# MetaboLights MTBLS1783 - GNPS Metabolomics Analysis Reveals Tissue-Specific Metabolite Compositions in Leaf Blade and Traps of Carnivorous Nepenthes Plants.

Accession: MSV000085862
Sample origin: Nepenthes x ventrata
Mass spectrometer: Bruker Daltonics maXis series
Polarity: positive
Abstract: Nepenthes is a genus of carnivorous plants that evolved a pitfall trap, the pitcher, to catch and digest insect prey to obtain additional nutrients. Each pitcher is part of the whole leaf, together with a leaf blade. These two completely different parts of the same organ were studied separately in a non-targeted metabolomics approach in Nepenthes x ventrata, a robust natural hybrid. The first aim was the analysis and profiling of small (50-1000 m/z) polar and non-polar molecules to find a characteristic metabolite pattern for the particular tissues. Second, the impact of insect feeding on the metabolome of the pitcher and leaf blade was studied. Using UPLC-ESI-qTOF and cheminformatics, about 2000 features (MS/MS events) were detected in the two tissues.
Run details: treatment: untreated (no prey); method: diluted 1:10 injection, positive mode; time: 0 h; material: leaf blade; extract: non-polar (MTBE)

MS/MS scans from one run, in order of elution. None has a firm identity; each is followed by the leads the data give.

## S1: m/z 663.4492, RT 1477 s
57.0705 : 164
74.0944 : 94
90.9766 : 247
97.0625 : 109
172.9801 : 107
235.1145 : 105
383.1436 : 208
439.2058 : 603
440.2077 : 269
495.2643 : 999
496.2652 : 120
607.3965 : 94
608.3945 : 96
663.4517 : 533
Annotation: Likely formula C42H63O4P ([M+H]+, ion C42H64O4P+).

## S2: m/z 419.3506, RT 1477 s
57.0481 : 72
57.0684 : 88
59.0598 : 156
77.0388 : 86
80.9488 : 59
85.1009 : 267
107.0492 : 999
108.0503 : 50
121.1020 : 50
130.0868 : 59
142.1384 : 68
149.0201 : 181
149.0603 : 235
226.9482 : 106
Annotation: Likely formula C27H46O3 ([M+H]+, ion C27H47O3+). This scan alone may not settle the call.
Fragment ions: 77.0388: C6H5+; 85.1009: C6H13+; 107.0492: C7H7O+; 149.0603: C9H9O2+
Possible structures for C27H46O3 [M+H]+ (probability): 30% octadecyl 3-(4-hydroxyphenyl)propanoate, CCCCCCCCCCCCCCCCCCOC(=O)CCc1ccc(O)cc1; 3% 3-(4-octadecoxyphenyl)propanoic acid, CCCCCCCCCCCCCCCCCCOc1ccc(CCC(=O)O)cc1; 67% other

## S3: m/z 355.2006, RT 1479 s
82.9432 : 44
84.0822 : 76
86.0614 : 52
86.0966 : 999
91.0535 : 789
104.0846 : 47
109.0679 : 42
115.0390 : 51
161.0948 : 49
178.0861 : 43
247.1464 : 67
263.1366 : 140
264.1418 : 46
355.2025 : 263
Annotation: Fragments with one fitting formula: 115.0390 C5H7O3+, 91.0535 C7H7+, 86.0966 C5H12N+. Formula candidates: C21H27N2O3+ (score 0.15, explains 47%). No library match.

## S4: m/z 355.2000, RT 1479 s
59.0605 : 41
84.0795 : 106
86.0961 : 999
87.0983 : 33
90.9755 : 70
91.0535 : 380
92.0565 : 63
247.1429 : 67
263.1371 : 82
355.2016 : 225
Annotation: Formula candidates: C21H27N2O3+ (score 0.52, explains 53%). Top candidate: [M+H]+ of C21H26N2O3. Under C21H27N2O3+: assigned ions: 247.1429 C14H19N2O2+, 91.0535 C7H7+, 86.0961 C5H12N+, 59.0605 C2H7N2+. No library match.

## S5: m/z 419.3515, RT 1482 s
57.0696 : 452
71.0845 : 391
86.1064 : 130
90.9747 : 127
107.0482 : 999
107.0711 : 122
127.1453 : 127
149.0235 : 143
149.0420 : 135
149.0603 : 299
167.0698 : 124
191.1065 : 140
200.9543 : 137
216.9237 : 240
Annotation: Likely formula C27H46O3 ([M+H]+, ion C27H47O3+). This scan alone may not settle the call.
Fragment ions: 57.0696: C4H9+; 71.0845: C5H11+; 107.0482: C7H7O+; 149.0603: C9H9O2+; 167.0698: C9H11O3+; 191.1065: C12H15O2+
Possible structures for C27H46O3 [M+H]+ (probability): 25% decyl 3-(3,5-ditert-butyl-4-hydroxyphenyl)propanoate, CCCCCCCCCCOC(=O)CCc1cc(C(C)(C)C)c(O)c(C(C)(C)C)c1; 7% octadecyl 3-(4-hydroxyphenyl)propanoate, CCCCCCCCCCCCCCCCCCOC(=O)CCc1ccc(O)cc1; 5% CCC(C)CCCCCCOC(=O)CCc1cc(C(C)(C)C)c(O)c(C(C)(C)C)c1; 4% octadecyl 3-(2-hydroxyphenyl)propanoate, CCCCCCCCCCCCCCCCCCOC(=O)CCc1ccccc1O; 3% octadecyl 3-(3-hydroxyphenyl)propanoate, CCCCCCCCCCCCCCCCCCOC(=O)CCc1cccc(O)c1; 56% other

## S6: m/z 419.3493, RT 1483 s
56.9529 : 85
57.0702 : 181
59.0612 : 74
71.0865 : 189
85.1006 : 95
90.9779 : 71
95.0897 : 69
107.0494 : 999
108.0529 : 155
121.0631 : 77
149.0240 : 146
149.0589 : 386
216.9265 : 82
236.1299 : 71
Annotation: Likely formula C27H46O3 ([M+H]+, ion C27H47O3+). This scan alone may not settle the call.
Fragment ions: 57.0702: C4H9+; 85.1006: C6H13+; 107.0494: C7H7O+; 149.0589: C9H9O2+
Possible structures for C27H46O3 [M+H]+ (probability): 30% octadecyl 3-(4-hydroxyphenyl)propanoate, CCCCCCCCCCCCCCCCCCOC(=O)CCc1ccc(O)cc1; 3% 3-(4-octadecoxyphenyl)propanoic acid, CCCCCCCCCCCCCCCCCCOc1ccc(CCC(=O)O)cc1; 67% other

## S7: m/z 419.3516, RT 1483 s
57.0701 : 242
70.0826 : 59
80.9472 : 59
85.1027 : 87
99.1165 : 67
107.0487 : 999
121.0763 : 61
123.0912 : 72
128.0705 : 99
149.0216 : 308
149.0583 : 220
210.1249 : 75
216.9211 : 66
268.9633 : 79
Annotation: Ion formula probably C27H47O3+. This scan alone may not settle the call.
Fragment ions: 57.0701: C4H9+; 99.1165: C7H15+; 107.0487: C7H7O+
Possible structures for C27H46O3 [M+H]+ (probability): 8% octadecyl 3-(4-hydroxyphenyl)propanoate, CCCCCCCCCCCCCCCCCCOC(=O)CCc1ccc(O)cc1; 4% 21-(4-hydroxyphenyl)henicosanoic acid, O=C(O)CCCCCCCCCCCCCCCCCCCCc1ccc(O)cc1; 4% nonadecyl 2-(4-hydroxyphenyl)acetate, CCCCCCCCCCCCCCCCCCCOC(=O)Cc1ccc(O)cc1; 4% 3-(4-octadecoxyphenyl)propanoic acid, CCCCCCCCCCCCCCCCCCOc1ccc(CCC(=O)O)cc1; 3% octadecyl 3-(2-hydroxyphenyl)propanoate, CCCCCCCCCCCCCCCCCCOC(=O)CCc1ccccc1O; 77% other

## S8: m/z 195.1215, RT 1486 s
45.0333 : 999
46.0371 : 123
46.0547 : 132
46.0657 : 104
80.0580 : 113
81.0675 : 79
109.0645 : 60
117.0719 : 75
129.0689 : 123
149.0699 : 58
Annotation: Ion formula probably C8H19O5+.
Fragment ions: 45.0333: C2H5O+; 109.0645: C7H9O+

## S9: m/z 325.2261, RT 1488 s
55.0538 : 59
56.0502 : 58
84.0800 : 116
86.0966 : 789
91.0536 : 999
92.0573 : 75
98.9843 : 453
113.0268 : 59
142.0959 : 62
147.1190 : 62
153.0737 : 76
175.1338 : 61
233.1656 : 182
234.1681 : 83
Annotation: Likely Denatonium, CC[N+](CC)(CC(=O)Nc1c(C)cccc1C)Cc1ccccc1 (C21H29N2O, [M]+). Likely class: Carboxylic acids and derivatives. This scan alone may not settle the call.
Fragment ions: 55.0538: C4H7+; 56.0502: C3H6N+; 84.0800: C5H10N+; 86.0966: C5H12N+; 91.0536: C7H7+ benzyl/tropylium
Possible structures for C21H29N2O [M]+ (probability): 84% Denatonium, CC[N+](CC)(CC(=O)Nc1c(C)cccc1C)Cc1ccccc1; 16% other

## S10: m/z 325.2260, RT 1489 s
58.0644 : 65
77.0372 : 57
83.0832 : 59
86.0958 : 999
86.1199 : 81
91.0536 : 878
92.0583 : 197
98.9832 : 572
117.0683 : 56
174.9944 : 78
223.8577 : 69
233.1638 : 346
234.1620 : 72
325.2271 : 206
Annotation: Likely Denatonium, CC[N+](CC)(CC(=O)Nc1c(C)cccc1C)Cc1ccccc1 (C21H29N2O, [M]+). Likely class: Carboxylic acids and derivatives.
Fragment ions: 58.0644: C3H8N+; 86.0958: C5H12N+; 91.0536: C7H7+ benzyl/tropylium; 233.1638: C14H21N2O+; 325.2271: precursor
Possible structures for C21H29N2O [M]+ (probability): 86% Denatonium, CC[N+](CC)(CC(=O)Nc1c(C)cccc1C)Cc1ccccc1; 14% other

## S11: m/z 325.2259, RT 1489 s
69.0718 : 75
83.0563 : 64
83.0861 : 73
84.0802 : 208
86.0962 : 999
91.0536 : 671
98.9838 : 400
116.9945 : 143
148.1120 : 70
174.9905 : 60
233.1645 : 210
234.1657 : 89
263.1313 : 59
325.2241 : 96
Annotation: Likely Denatonium, CC[N+](CC)(CC(=O)Nc1c(C)cccc1C)Cc1ccccc1 (C21H29N2O, [M]+). Likely class: Carboxylic acids and derivatives.
Fragment ions: 83.0861: C6H11+; 84.0802: C5H10N+; 86.0962: C5H12N+; 91.0536: C7H7+ benzyl/tropylium; 148.1120: C10H14N+; 233.1645: C14H21N2O+; 325.2241: precursor
Possible structures for C21H29N2O [M]+ (probability): 86% Denatonium, CC[N+](CC)(CC(=O)Nc1c(C)cccc1C)Cc1ccccc1; 14% other

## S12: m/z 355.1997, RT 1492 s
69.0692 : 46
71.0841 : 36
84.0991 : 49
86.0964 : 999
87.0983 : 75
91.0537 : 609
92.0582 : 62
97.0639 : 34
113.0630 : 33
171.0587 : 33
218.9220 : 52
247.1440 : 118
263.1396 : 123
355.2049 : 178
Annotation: Formula candidates: C21H27N2O3+ (score 0.83, explains 63%). Top candidate: [M+H]+ of C21H26N2O3. Under C21H27N2O3+: peaks explained: 263.1396 C14H19N2O3+, 247.1440 C14H19N2O2+, 91.0537 C7H7+, 86.0964 C5H12N+, 69.0692 C5H9+. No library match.

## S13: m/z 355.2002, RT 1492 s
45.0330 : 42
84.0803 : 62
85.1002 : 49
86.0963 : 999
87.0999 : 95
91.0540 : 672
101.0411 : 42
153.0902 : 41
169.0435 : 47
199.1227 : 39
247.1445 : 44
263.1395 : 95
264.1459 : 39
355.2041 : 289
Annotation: Fragments with one fitting formula: 91.0540 C7H7+, 86.0963 C5H12N+, 84.0803 C5H10N+. Formula candidates: C21H27N2O3+ (score 0.49, explains 77%). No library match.

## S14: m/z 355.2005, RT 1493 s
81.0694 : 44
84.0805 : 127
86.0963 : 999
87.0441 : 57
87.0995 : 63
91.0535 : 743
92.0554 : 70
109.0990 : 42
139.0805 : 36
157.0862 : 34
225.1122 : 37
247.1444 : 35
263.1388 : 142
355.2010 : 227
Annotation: Fragments with one fitting formula: 91.0535 C7H7+, 87.0441 C4H7O2+, 86.0963 C5H12N+, 84.0805 C5H10N+. Formula candidates: C21H27N2O3+ (score 0.25, explains 69%). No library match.

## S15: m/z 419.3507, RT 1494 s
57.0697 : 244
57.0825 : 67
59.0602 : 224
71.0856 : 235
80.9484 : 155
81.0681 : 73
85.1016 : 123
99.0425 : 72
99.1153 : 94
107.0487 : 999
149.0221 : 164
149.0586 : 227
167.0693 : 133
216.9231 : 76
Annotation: Likely formula C27H46O3 ([M+H]+, ion C27H47O3+). This scan alone may not settle the call.
Fragment ions: 57.0697: C4H9+; 71.0856: C5H11+; 85.1016: C6H13+; 107.0487: C7H7O+; 149.0586: C9H9O2+; 167.0693: C9H11O3+
Possible structures for C27H46O3 [M+H]+ (probability): 29% octadecyl 3-(4-hydroxyphenyl)propanoate, CCCCCCCCCCCCCCCCCCOC(=O)CCc1ccc(O)cc1; 71% other

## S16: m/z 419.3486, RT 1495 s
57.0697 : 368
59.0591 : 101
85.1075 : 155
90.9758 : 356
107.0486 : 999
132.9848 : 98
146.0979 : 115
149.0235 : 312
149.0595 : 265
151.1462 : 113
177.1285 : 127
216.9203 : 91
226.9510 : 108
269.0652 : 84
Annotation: Ion formula C27H47O3+; adduct and structure open. This scan alone may not settle the call.
Fragment ions: 57.0697: C4H9+; 107.0486: C7H7O+; 149.0595: C9H9O2+
Possible structures for C27H46O3 [M+H]+ (probability): 7% octadecyl 3-(4-hydroxyphenyl)propanoate, CCCCCCCCCCCCCCCCCCOC(=O)CCc1ccc(O)cc1; 5% 21-(4-hydroxyphenyl)henicosanoic acid, O=C(O)CCCCCCCCCCCCCCCCCCCCc1ccc(O)cc1; 4% 3-(4-octadecoxyphenyl)propanoic acid, CCCCCCCCCCCCCCCCCCOc1ccc(CCC(=O)O)cc1; 4% octadecyl 3-(2-hydroxyphenyl)propanoate, CCCCCCCCCCCCCCCCCCOC(=O)CCc1ccccc1O; 3% 3-(4-hydroxyphenyl)propyl octadecanoate, CCCCCCCCCCCCCCCCCC(=O)OCCCc1ccc(O)cc1; 77% other

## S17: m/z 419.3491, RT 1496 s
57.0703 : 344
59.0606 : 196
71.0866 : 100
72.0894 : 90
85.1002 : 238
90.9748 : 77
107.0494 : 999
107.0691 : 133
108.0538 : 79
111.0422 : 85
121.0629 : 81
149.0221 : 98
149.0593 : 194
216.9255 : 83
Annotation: Ion formula C27H47O3+; adduct and structure open. This scan alone may not settle the call.
Fragment ions: 57.0703: C4H9+; 85.1002: C6H13+; 107.0494: C7H7O+; 107.0691: C4H11O3+; 149.0593: C9H9O2+
Possible structures for C27H46O3 [M+H]+ (probability): 13% octadecyl 3-(4-hydroxyphenyl)propanoate, CCCCCCCCCCCCCCCCCCOC(=O)CCc1ccc(O)cc1; 6% nonadecyl 2-(4-hydroxyphenyl)acetate, CCCCCCCCCCCCCCCCCCCOC(=O)Cc1ccc(O)cc1; 5% 21-(4-hydroxyphenyl)henicosanoic acid, O=C(O)CCCCCCCCCCCCCCCCCCCCc1ccc(O)cc1; 5% 3-(4-hydroxyphenyl)propyl octadecanoate, CCCCCCCCCCCCCCCCCC(=O)OCCCc1ccc(O)cc1; 4% 3-(4-octadecoxyphenyl)propanoic acid, CCCCCCCCCCCCCCCCCCOc1ccc(CCC(=O)O)cc1; 67% other

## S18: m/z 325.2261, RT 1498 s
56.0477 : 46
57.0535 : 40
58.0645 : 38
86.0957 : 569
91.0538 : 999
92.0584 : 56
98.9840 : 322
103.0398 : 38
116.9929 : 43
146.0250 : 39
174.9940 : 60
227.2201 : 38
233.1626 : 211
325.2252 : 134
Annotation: Likely Denatonium, CC[N+](CC)(CC(=O)Nc1c(C)cccc1C)Cc1ccccc1 (C21H29N2O, [M]+). This scan alone may not settle the call.
Fragment ions: 86.0957: C5H12N+; 91.0538: C7H7+ benzyl/tropylium; 325.2252: precursor
Possible structures for C21H29N2O [M]+ (probability): 73% Denatonium, CC[N+](CC)(CC(=O)Nc1c(C)cccc1C)Cc1ccccc1; 27% other

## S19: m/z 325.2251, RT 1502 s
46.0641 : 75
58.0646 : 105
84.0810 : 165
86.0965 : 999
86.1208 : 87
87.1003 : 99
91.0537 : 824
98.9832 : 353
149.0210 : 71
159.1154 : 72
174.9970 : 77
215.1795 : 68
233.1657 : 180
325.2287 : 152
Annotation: Likely Denatonium, CC[N+](CC)(CC(=O)Nc1c(C)cccc1C)Cc1ccccc1 (C21H29N2O, [M]+). Likely class: Carboxylic acids and derivatives. This scan alone may not settle the call.
Fragment ions: 46.0641: C2H8N+; 58.0646: C3H8N+; 84.0810: C5H10N+; 86.0965: C5H12N+; 91.0537: C7H7+ benzyl/tropylium; 215.1795: C16H23+; 325.2287: precursor
Possible structures for C21H29N2O [M]+ (probability): 83% Denatonium, CC[N+](CC)(CC(=O)Nc1c(C)cccc1C)Cc1ccccc1; 17% other

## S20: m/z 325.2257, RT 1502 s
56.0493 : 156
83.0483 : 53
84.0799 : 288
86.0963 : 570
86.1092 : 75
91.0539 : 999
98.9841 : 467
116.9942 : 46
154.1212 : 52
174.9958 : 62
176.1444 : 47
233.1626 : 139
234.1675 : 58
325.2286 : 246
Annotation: Likely Denatonium, CC[N+](CC)(CC(=O)Nc1c(C)cccc1C)Cc1ccccc1 (C21H29N2O, [M]+). Likely class: Carboxylic acids and derivatives. This scan alone may not settle the call.
Fragment ions: 56.0493: C3H6N+; 83.0483: C5H7O+; 84.0799: C5H10N+; 86.0963: C5H12N+; 91.0539: C7H7+ benzyl/tropylium; 325.2286: precursor
Possible structures for C21H29N2O [M]+ (probability): 84% Denatonium, CC[N+](CC)(CC(=O)Nc1c(C)cccc1C)Cc1ccccc1; 16% other

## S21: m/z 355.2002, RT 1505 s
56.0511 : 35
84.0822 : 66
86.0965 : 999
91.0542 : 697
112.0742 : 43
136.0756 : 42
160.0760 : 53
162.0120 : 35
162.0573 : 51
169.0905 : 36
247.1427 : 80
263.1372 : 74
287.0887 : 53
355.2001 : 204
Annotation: Fragments with one fitting formula: 91.0542 C7H7+, 86.0965 C5H12N+. Formula candidates: C21H27N2O3+ (score 0.44, explains 58%). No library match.

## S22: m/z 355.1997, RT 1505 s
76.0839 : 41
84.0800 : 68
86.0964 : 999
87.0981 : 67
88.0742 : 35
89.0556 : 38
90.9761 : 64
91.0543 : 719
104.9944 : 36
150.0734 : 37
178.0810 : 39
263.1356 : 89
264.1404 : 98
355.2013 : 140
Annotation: Fragments with one fitting formula: 91.0543 C7H7+, 86.0964 C5H12N+, 84.0800 C5H10N+. No formula scored well. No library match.

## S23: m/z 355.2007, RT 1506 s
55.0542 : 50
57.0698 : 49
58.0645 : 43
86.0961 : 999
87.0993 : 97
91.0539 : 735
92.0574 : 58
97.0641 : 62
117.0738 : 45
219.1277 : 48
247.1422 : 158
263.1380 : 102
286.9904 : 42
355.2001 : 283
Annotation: Fragments with one fitting formula: 91.0539 C7H7+, 86.0961 C5H12N+, 55.0542 C4H7+. Formula candidates: C21H27N2O3+ (score 0.16, explains 55%). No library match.

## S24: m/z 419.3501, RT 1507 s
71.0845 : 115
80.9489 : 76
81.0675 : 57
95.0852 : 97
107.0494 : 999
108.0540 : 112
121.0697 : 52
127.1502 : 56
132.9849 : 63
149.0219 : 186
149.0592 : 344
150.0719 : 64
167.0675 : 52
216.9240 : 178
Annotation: Likely formula C27H46O3 ([M+H]+, ion C27H47O3+). This scan alone may not settle the call.
Fragment ions: 71.0845: C5H11+; 95.0852: C7H11+; 107.0494: C7H7O+; 149.0592: C9H9O2+
Possible structures for C27H46O3 [M+H]+ (probability): 30% octadecyl 3-(4-hydroxyphenyl)propanoate, CCCCCCCCCCCCCCCCCCOC(=O)CCc1ccc(O)cc1; 3% 3-(4-octadecoxyphenyl)propanoic acid, CCCCCCCCCCCCCCCCCCOc1ccc(CCC(=O)O)cc1; 67% other

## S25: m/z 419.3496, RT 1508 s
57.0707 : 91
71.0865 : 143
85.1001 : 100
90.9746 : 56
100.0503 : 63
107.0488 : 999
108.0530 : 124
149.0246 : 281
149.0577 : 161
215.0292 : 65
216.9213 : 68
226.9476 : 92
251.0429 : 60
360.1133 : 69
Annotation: Ion formula C27H47O3+; adduct and structure open. This scan alone may not settle the call.
Fragment ions: 57.0707: C4H9+; 85.1001: C6H13+; 107.0488: C7H7O+
Possible structures for C27H46O3 [M+H]+ (probability): 19% octadecyl 3-(4-hydroxyphenyl)propanoate, CCCCCCCCCCCCCCCCCCOC(=O)CCc1ccc(O)cc1; 3% 3-(4-hydroxyphenyl)propyl octadecanoate, CCCCCCCCCCCCCCCCCC(=O)OCCCc1ccc(O)cc1; 78% other

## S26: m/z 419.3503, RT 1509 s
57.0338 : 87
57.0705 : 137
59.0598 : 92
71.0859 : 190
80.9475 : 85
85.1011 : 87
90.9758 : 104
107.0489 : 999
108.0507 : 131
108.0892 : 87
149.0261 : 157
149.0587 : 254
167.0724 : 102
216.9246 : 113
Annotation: Ion formula C27H47O3+; adduct and structure open. This scan alone may not settle the call.
Fragment ions: 57.0338: C3H5O+; 57.0705: C4H9+; 71.0859: C5H11+; 85.1011: C6H13+; 107.0489: C7H7O+; 149.0587: C9H9O2+

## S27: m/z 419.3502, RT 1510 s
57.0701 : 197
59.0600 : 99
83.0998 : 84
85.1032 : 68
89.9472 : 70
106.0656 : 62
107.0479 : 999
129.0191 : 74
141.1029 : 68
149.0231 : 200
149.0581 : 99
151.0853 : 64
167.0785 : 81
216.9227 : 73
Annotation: Likely formula C27H46O3 ([M+H]+, ion C27H47O3+). This scan alone may not settle the call.
Fragment ions: 57.0701: C4H9+; 107.0479: C7H7O+
Possible structures for C27H46O3 [M+H]+ (probability): 30% octadecyl 3-(4-hydroxyphenyl)propanoate, CCCCCCCCCCCCCCCCCCOC(=O)CCc1ccc(O)cc1; 3% 3-(4-octadecoxyphenyl)propanoic acid, CCCCCCCCCCCCCCCCCCOc1ccc(CCC(=O)O)cc1; 67% other

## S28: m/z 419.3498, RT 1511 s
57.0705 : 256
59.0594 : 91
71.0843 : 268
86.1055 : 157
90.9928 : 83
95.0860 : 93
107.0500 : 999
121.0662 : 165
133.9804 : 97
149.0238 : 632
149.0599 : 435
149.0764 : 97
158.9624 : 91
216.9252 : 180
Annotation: Ion formula C27H47O3+; adduct and structure open. This scan alone may not settle the call.

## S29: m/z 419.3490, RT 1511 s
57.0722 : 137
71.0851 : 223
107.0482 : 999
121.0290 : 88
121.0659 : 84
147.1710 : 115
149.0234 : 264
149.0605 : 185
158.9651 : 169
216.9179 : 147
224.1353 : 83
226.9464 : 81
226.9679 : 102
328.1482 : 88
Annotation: Ion formula C27H47O3+; adduct and structure open. This scan alone may not settle the call.
Fragment ions: 71.0851: C5H11+; 107.0482: C7H7O+; 121.0290: C7H5O2+
